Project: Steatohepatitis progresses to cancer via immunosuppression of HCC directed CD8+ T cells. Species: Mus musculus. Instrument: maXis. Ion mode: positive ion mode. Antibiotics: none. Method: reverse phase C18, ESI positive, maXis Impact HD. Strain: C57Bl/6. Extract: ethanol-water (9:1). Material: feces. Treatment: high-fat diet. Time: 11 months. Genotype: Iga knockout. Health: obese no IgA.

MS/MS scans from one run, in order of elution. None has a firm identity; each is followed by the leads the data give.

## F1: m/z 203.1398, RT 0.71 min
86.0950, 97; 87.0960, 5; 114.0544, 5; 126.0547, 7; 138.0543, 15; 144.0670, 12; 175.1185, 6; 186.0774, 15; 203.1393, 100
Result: Composition C9H19N2O3+; not identified further. This scan alone may not settle the call.

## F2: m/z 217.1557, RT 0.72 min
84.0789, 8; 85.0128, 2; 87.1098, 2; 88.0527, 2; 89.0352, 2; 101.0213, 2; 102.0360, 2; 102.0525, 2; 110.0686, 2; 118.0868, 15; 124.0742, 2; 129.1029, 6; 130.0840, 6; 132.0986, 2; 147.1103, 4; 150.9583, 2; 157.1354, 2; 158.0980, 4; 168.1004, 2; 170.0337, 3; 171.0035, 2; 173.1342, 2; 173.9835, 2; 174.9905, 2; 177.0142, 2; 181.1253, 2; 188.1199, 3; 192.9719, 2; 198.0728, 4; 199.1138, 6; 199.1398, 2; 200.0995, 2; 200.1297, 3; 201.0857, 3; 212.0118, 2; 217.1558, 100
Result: Likely formula C10H20N2O3 ([M+H]+, ion C10H21N2O3+).

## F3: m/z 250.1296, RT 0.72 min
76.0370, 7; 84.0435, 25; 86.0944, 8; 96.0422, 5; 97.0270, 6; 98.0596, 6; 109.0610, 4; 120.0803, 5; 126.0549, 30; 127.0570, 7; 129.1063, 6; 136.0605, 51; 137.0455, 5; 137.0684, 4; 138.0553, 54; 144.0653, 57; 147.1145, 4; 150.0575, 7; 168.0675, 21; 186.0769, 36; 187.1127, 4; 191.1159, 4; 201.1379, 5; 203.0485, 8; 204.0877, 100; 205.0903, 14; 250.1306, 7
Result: Tentatively CCOC1OC(CO)C(O)C(O)C1NC(C)=O (C10H19NO6, [M+H]+). Class: Organooxygen compounds. Confidence 0.63.
Peak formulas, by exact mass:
  84.0435 C4H6NO+ loss of C6H14O5
  98.0596 C5H8NO+ loss of C5H12O5
  120.0803 C8H10N+ loss of C2H10O6
  126.0549 C6H8NO2+ loss of C4H12O4
  136.0605 C4H10NO4+ loss of C6H10O2
  138.0553 C7H8NO2+ loss of C3H12O4
  144.0653 C6H10NO3+ loss of C4H10O3
  186.0769 C8H12NO4+ loss of C2H8O2
  204.0877 C8H14NO5+ loss of C2H6O
  250.1306 precursor
Candidates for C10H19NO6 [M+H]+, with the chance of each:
  CCOC1OC(CO)C(O)C(O)C1NC(C)=O (63%)
  COC1OC(CO)C(O)C(OC)C1NC(C)=O (4%)
  other (33%)

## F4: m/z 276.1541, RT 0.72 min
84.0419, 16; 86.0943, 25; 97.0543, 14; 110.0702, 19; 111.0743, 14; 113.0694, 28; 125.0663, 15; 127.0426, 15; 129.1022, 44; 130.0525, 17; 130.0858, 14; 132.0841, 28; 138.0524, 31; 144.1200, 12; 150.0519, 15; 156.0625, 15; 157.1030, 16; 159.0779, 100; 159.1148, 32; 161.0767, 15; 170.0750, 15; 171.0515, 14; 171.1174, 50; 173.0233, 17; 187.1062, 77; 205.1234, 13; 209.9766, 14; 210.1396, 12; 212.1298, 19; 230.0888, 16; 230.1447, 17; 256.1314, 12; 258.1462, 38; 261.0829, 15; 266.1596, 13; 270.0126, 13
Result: By mass alone: 171.1174 C13H15+.

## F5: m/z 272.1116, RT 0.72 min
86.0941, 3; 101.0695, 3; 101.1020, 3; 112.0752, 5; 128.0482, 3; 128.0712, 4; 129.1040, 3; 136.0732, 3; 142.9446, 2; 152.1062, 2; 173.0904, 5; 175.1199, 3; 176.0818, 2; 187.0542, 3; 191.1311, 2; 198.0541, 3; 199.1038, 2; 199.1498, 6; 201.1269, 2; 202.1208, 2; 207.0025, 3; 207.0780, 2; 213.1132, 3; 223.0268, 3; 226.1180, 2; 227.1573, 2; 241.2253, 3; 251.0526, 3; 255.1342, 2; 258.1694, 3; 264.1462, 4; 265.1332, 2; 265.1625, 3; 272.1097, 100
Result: Composition C10H19NNaO6+; not identified further. This ion alone may not settle the call.

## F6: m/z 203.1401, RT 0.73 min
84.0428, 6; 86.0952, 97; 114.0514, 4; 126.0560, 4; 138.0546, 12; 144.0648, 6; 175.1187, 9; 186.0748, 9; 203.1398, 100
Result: Composition C9H19N2O3+; not identified further. This scan alone may not settle the call.

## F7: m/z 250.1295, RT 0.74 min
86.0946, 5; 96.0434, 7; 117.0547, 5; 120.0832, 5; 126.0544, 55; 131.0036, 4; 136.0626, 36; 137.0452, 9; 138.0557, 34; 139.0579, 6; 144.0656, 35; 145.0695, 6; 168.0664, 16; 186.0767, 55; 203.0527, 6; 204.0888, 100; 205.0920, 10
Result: Composition C10H20NO6+; not identified further. Class: Organooxygen compounds. Confidence 0.95.
Peak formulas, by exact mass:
  96.0434 C5H6NO+ loss of C5H14O5
  117.0547 C5H9O3+ loss of C5H11NO3
  126.0544 C6H8NO2+ loss of C4H12O4
  137.0452 C4H9O5+ loss of C6H11NO
  138.0557 C7H8NO2+ loss of C3H12O4
  144.0656 C6H10NO3+ loss of C4H10O3
  168.0664 C8H10NO3+ loss of C2H10O3
  186.0767 C8H12NO4+ loss of C2H8O2

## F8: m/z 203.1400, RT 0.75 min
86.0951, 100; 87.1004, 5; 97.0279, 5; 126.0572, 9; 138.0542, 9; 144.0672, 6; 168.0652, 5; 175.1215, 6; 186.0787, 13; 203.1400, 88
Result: Composition C9H19N2O3+; not identified further. This scan alone may not settle the call.
